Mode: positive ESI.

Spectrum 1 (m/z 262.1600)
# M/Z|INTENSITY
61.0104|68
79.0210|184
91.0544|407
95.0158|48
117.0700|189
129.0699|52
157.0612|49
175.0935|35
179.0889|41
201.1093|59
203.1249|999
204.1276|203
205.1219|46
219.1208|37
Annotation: Low-mass fragments fit 129.0699 C10H9+, 117.0700 C9H9+, 91.0544 C7H7+. Possible markers: 91.0544 (benzyl or tropylium). Elutes at 463 s.

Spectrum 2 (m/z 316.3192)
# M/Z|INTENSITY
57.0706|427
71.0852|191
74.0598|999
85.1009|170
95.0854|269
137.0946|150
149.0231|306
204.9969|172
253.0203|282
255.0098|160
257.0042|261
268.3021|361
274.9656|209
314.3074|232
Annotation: Tentative composition C19H42NO2+. Elutes at 497 s.

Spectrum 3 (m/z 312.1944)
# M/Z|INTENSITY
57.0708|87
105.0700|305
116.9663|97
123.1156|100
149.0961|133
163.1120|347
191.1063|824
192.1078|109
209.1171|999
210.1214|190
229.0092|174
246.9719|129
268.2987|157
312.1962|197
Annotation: Tentative composition C20H26NO2+. Elutes at 505 s.

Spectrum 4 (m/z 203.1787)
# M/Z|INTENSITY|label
69.0694|210|C5H9+ loss of C10H14
81.0698|260|C6H9+ loss of C9H14
91.0542|224|C7H7+ loss of C8H16
95.0854|461|C7H11+ loss of C8H12
105.0691|399|C8H9+ loss of C7H14
119.0853|320|C9H11+ loss of C6H12
121.0053|167|
130.0099|338|
133.1011|178|C10H13+ loss of C5H10
139.0151|999|
139.9813|663|
145.1000|183|
147.1161|504|C11H15+ loss of C4H8
203.1789|302|C15H23+ (precursor)
Annotation: Composition C15H23+; not identified further. Confidence 1.00. Elutes at 514 s.

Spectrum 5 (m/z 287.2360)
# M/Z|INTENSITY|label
69.0701|687|C5H9+
81.0699|161|C6H9+
95.0855|233|C7H11+ loss of C13H20O
105.0700|145|C8H9+ loss of C12H22O
107.0860|148|C8H11+ loss of C12H20O
109.1009|180|C8H13+ loss of C12H18O
111.1167|338|C8H15+ loss of C12H16O
119.0857|137|C9H11+ loss of C11H20O
147.1163|172|C11H15+ loss of C9H16O
149.0242|196|
180.0807|999|
196.0769|160|
222.9923|146|
241.0022|181|
Annotation: Tentative composition C20H31O+. Confidence 0.70. Elutes at 556 s.

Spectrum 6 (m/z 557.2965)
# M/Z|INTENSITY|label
57.0700|174|C4H9+
71.0855|89|C5H11+
81.0705|85|C6H9+
83.0856|111|C6H11+
85.1011|121|C6H13+
89.0595|261|C4H9O2+
95.0847|100|C7H11+
109.1009|96|C8H13+
133.0859|265|C6H13O3+
177.1124|112|C8H17O4+
239.2376|635|C16H31O+
257.2473|98|C16H33O2+
313.2740|999|C19H37O3+
388.2905|193|
Annotation: Tentatively the lipid SQMG 16:0 (C25H48O11S, [M+H]+). Confidence 0.69. Elutes at 572 s.

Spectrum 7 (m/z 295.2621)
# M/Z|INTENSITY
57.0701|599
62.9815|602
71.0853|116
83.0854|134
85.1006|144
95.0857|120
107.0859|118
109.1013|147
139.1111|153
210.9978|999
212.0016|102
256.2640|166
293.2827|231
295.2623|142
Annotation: Low-mass fragments fit 109.1013 C8H13+, 107.0859 C8H11+, 95.0857 C7H11+, 85.1006 C6H13+, 83.0854 C6H11+, 71.0853 C5H11+, 57.0701 C4H9+. Elutes at 595 s.

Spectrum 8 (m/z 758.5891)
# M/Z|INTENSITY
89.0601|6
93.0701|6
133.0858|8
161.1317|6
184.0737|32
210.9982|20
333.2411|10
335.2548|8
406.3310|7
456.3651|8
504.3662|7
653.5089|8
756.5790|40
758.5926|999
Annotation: Low-mass fragments fit 161.1317 C12H17+, 93.0701 C7H9+, 89.0601 C4H9O2+. Possible markers: 89.0601 (polyethylene glycol unit). Elutes at 632 s.

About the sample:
Sample origin: Taonia atomaria
Acquired on: LCMS-qTOF
Preparation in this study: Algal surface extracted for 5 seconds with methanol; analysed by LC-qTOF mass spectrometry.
Material: algal surface extract
Extract: methanol, 5 s surface rinse
Project: Taonia atomaria COHESION project surface extract
